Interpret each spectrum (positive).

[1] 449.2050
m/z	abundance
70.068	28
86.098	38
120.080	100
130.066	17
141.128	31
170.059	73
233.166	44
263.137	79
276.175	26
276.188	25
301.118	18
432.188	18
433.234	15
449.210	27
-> Fragments with one fitting formula: 141.128 C9H17O+, 130.066 C9H8N+. Possible markers: 130.066 (indole methylene). No confident formula. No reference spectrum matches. RT 3.7 min.

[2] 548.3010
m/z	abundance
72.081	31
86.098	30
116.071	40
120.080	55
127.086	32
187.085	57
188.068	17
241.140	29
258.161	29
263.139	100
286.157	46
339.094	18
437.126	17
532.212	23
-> Fragments with one fitting formula: 116.071 C5H10NO2+, 72.081 C4H10N+. No confident formula. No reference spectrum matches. RT 3.7 min.

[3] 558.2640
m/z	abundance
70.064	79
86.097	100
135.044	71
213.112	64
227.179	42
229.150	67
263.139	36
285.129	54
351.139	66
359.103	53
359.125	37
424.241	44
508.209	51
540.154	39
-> Fragments with one fitting formula: 86.097 C5H12N+. Possible markers: 86.097 (leucine or isoleucine immonium). No confident formula. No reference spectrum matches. RT 3.7 min.

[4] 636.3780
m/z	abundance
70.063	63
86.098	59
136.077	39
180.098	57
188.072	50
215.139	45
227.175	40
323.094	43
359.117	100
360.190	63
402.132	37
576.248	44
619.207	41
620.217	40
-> Fragments with one fitting formula: 136.077 C8H10NO+. Possible markers: 136.077 (tyrosine immonium). No confident formula. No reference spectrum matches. RT 3.7 min.

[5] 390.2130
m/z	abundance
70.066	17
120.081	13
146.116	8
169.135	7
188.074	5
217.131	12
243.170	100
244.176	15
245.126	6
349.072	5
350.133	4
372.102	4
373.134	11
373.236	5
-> Fragments with one fitting formula: 120.081 C8H10N+, 70.066 C4H8N+. Possible markers: 70.066 (proline immonium). No confident formula. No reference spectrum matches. RT 3.7 min.

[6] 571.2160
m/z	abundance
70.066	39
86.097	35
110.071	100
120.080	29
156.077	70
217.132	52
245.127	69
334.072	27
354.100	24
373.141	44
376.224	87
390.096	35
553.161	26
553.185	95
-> Fragments with one fitting formula: 156.077 C6H10N3O2+, 110.071 C5H8N3+, 86.097 C5H12N+, 70.066 C4H8N+. Possible markers: 110.071 (histidine immonium), 86.097 (leucine or isoleucine immonium), 70.066 (proline immonium). No confident formula. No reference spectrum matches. RT 3.7 min.

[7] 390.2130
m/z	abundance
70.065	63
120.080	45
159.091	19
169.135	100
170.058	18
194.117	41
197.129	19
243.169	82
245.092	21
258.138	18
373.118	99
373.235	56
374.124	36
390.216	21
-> Fragments with one fitting formula: 169.135 C9H17N2O+, 120.080 C8H10N+, 70.065 C4H8N+. Possible markers: 120.080 (phenylalanine immonium), 70.065 (proline immonium). No confident formula. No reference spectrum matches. RT 3.7 min.

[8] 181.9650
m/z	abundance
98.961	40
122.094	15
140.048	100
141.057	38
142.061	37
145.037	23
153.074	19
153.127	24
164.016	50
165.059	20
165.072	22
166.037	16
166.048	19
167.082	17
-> No confident formula. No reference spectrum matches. RT 3.7 min.

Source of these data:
Organism: Lecanicillium psalliotae
Acquired on: Xevo TQ MS
Medium: oats
Strain: H35
Data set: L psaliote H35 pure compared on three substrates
Keywords: Hyperparasite fungi
MassIVE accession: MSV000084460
